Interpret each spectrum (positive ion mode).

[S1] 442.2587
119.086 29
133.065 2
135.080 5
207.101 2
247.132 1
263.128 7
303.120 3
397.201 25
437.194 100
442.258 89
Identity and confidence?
Neutral losses: C2H7N to 397.201. Small ions: 119.086 C9H11+. RT = 54 s

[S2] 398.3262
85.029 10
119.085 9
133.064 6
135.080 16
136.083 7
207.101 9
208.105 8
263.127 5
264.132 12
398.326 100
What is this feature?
Ion formula probably C23H44NO4+. RT = 68 s

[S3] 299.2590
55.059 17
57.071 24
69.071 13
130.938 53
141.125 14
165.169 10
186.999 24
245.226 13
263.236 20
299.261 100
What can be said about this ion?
The ion is C18H35O3+. RT = 60 s

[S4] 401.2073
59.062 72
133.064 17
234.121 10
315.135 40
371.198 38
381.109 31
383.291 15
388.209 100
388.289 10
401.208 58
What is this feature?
The ion is C22H29N2O5+. This ion alone may not settle the call. RT = 61 s

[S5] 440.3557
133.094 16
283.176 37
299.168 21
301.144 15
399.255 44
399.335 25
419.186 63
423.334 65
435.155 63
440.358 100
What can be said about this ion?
Ion formula probably C22H50NO7+. This scan alone may not settle the call. RT = 71 s

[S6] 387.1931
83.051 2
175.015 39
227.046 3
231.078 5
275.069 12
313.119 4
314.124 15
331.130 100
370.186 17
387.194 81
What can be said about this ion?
Ion formula probably C21H27N2O5+. This ion alone may not settle the call. Confidence 0.62. RT = 45 s.
Peak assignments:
- 231.078: C12H11N2O3+ (loss of C9H16O2)
- 313.119: C17H17N2O4+ (loss of C4H10O)
- 314.124: C17H18N2O4+•
- 331.130: C17H19N2O5+ (loss of C4H8)
- 387.194: C21H27N2O5+ (precursor)

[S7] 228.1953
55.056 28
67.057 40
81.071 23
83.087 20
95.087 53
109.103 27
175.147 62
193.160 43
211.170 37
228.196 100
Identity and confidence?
The ion is C13H26NO2+. This scan alone may not settle the call. RT = 34 s

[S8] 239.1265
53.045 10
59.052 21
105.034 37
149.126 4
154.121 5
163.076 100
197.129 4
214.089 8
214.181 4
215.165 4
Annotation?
Ion C13H19O4+, likely [M+H]+ of C13H18O4; structure open. Class: Benzene and substituted derivatives. This scan alone may not settle the call. Confidence 0.82. RT = 32 s.
Peak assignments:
- 105.034: C7H5O+ (loss of C6H14O3)
- 163.076: C10H11O2+ (loss of C3H8O2)
Possible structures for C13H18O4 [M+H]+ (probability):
- 1-(2-hydroxypropoxy)propan-2-yl benzoate, CC(O)COCC(C)OC(=O)c1ccccc1 7%
- 3-(3-hydroxypropoxy)propyl benzoate, O=C(OCCCOCCCO)c1ccccc1 3%
- not listed 90%

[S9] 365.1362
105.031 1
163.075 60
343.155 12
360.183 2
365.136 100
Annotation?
[M+Na]+ of C20H22O5; a weak lead is Di(propylene glycol) dibenzoate, CC(COCC(C)OC(=O)c1ccccc1)OC(=O)c1ccccc1 or something close to it. This ion alone may not settle the call. Confidence 0.60. RT = 60 s.
Peak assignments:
- 163.075: C10H11O2+
- 365.136: C20H22NaO5+ (precursor)

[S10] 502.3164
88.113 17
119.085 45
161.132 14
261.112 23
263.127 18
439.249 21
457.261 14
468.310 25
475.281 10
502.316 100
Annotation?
Ranked ion formulas (unconfirmed): C29H44NO6+ 0.56. Under C29H44NO6+: fragment formulas: 457.261 C27H37O6+, 439.249 C27H35O5+, 263.127 C15H19O4+, 261.112 C15H17O4+, 161.132 C12H17+, 119.085 C9H11+. RT = 64 s

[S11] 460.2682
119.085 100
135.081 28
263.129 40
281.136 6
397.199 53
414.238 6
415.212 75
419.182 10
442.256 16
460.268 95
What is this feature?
Ranked ion formulas (unconfirmed): C24H39NNaO6+ 0.24. Neutral losses: H2O to 442.256, C2H7N to 415.212. RT = 67 s

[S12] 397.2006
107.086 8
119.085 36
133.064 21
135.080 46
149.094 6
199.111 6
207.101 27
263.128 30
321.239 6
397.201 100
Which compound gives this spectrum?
Ion formula probably C24H29O5+. Confidence 0.58. RT = 66 s.
Peak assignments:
- 107.086: C8H11+
- 119.085: C9H11+
- 133.064: C9H9O+
- 135.080: C9H11O+
- 199.111: C14H15O+ (loss of C10H14O4)
- 207.101: C12H15O3+ (loss of C12H14O2)
- 263.128: C15H19O4+ (loss of C9H10O)
- 397.201: C24H29O5+ (precursor)
Possible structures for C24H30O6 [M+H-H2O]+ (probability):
- Dimethyldibenzylidene sorbitol, Cc1ccc(C2OC3COC(c4ccc(C)c(C)c4)OC3C(C(O)CO)O2)cc1C 10%
- Cc1cc(C)cc(C2OC3COC(c4cc(C)cc(C)c4)OC3C(C(O)CO)O2)c1 3%
- not listed 87%

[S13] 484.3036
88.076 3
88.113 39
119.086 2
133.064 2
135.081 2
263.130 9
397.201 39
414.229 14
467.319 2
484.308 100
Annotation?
Small ions: 135.081 C9H11O+, 88.113 C5H14N+, 88.076 C4H10NO+. RT = 57 s

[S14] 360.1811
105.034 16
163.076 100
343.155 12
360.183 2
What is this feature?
[M+NH4]+ of C20H22O5; a weak lead is Di(propylene glycol) dibenzoate, CC(COCC(C)OC(=O)c1ccccc1)OC(=O)c1ccccc1 or something close to it. Confidence 0.64. RT = 60 s.
Peak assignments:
- 105.034: C7H5O+
- 163.076: C10H11O2+ (loss of C10H15NO3)
- 343.155: C20H23O5+ (loss of NH3)
- 360.183: C20H26NO5+ (precursor)
Possible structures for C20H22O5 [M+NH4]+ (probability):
- Di(propylene glycol) dibenzoate, CC(COCC(C)OC(=O)c1ccccc1)OC(=O)c1ccccc1 29%
- 2-(2-benzoyloxypropoxy)propyl benzoate, CC(COC(=O)c1ccccc1)OCC(C)OC(=O)c1ccccc1 10%
- 2-(1-benzoyloxypropan-2-yloxy)propyl benzoate, CC(COC(=O)c1ccccc1)OC(C)COC(=O)c1ccccc1 8%
- 3-(3-benzoyloxypropoxy)propyl benzoate, O=C(OCCCOCCCOC(=O)c1ccccc1)c1ccccc1 7%
- not listed 46%

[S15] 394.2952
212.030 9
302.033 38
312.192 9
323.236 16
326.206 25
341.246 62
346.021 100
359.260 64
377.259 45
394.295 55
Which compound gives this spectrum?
Ion formula probably C23H40NO4+. RT = 33 s

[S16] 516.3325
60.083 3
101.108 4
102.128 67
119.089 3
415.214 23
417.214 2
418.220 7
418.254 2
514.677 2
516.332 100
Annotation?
Small ions: 102.128 C6H16N+, 101.108 C5H13N2+. RT = 38 s

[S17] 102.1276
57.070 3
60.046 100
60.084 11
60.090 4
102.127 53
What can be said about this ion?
Ion formula probably C6H16N+. Some main peaks are unassigned, so the spectrum may be mixed. RT = 65 s

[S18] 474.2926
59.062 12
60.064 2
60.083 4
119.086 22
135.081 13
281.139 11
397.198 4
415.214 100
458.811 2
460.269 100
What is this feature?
Small ions: 135.081 C9H11O+, 119.086 C9H11+. RT = 35 s

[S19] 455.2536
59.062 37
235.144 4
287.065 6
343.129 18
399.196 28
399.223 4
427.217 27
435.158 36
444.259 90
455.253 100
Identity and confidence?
The ion is C26H35N2O5+. This ion alone may not settle the call. RT = 59 s

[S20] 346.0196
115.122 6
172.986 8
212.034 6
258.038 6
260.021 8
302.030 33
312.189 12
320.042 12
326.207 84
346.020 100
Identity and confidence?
Neutral losses: CO2 to 302.030. Small ions: 115.122 C6H15N2+. RT = 33 s

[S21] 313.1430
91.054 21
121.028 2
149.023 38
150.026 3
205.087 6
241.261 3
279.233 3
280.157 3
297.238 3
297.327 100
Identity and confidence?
The ion is C19H21O4+. Some main peaks are unassigned, so the spectrum may be mixed. RT = 66 s

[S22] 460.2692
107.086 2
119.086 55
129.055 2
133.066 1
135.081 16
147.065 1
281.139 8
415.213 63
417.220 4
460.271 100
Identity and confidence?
Ion formula probably C26H38NO6+. Confidence 0.59. RT = 35 s.
Peak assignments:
- 119.086: C9H11+
- 135.081: C9H11O+
- 281.139: C15H21O5+ (loss of C11H17NO)
- 415.213: C24H31O6+ (loss of C2H7N)
- 460.271: C26H38NO6+ (precursor)

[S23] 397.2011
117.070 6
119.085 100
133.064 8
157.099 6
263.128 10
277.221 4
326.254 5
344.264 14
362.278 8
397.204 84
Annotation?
The ion is C24H29O5+. This scan alone may not settle the call. Confidence 0.96. RT = 37 s.
Peak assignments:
- 117.070: C9H9+
- 119.085: C9H11+
- 133.064: C9H9O+
- 263.128: C15H19O4+ (loss of C9H10O)
- 397.204: C24H29O5+ (precursor)

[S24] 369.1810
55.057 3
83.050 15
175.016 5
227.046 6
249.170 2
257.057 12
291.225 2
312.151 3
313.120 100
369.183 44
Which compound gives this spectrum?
Ion formula probably C21H25N2O4+. Confidence 0.73. RT = 47 s.
Peak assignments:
- 227.046: C12H7N2O3+ (loss of C9H18O)
- 257.057: C13H9N2O4+ (loss of C8H16)
- 313.120: C17H17N2O4+ (loss of C4H8)
- 369.183: C21H25N2O4+ (precursor)

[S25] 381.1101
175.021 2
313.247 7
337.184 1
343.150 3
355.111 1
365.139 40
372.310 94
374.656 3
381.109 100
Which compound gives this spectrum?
The ion is C20H22KO5+. This ion alone may not settle the call. Some main peaks are unassigned, so the spectrum may be mixed. RT = 60 s

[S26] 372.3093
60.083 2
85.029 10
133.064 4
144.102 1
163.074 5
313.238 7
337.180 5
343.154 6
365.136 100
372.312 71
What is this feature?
Ion formula probably C21H42NO4+. This scan alone may not settle the call. Some main peaks are unassigned, so the spectrum may be mixed. RT = 60 s

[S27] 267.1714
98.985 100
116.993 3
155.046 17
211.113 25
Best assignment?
Ion formula probably C12H28O4P+. This scan alone may not settle the call. RT = 70 s

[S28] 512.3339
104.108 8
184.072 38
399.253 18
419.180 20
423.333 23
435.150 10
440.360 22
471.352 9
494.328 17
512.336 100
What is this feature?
Ion formula probably C24H51NO8P+. RT = 71 s

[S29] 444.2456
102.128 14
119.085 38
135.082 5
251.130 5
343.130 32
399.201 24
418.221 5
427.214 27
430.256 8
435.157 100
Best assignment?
Small ions: 119.085 C9H11+, 102.128 C6H16N+. RT = 58 s

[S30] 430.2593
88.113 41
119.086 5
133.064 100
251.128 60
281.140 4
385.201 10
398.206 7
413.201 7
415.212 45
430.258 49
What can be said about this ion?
Neutral losses: C2H7N to 385.201. Small ions: 119.086 C9H11+, 88.113 C5H14N+. RT = 58 s

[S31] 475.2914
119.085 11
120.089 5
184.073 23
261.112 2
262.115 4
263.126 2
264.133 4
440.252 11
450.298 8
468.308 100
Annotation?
Neutral losses: H2O + NH3 to 440.252. Small ions: 119.085 C9H11+. RT = 64 s

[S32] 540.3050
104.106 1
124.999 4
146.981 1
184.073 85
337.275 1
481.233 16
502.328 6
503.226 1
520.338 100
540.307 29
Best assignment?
Ion formula probably C26H48NNaO7P+. Confidence 0.81. RT = 69 s.
Peak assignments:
- 481.233: C23H39NaO7P+ (loss of C3H9N)
- 540.307: C26H48NNaO7P+ (precursor)

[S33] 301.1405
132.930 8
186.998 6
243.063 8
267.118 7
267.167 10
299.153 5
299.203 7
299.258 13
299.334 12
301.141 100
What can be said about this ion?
Ion formula probably C16H22NaO4+. This scan alone may not settle the call. RT = 70 s

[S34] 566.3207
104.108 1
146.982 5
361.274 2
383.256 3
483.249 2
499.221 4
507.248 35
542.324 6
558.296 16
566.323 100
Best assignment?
Ion C28H50NNaO7P+, likely [M+Na]+ of C28H50NO7P; structure open. Confidence 0.98. RT = 72 s.
Peak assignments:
- 104.108: C5H14NO+
- 146.982: C2H5NaO4P+
- 361.274: C23H37O3+
- 507.248: C25H41NaO7P+ (loss of C3H9N)
- 566.323: C28H50NNaO7P+ (precursor)

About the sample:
Source: Mus musculus
Time: 10 months
Treatment: maternal control diet plus BPA
Material: plasma
Title: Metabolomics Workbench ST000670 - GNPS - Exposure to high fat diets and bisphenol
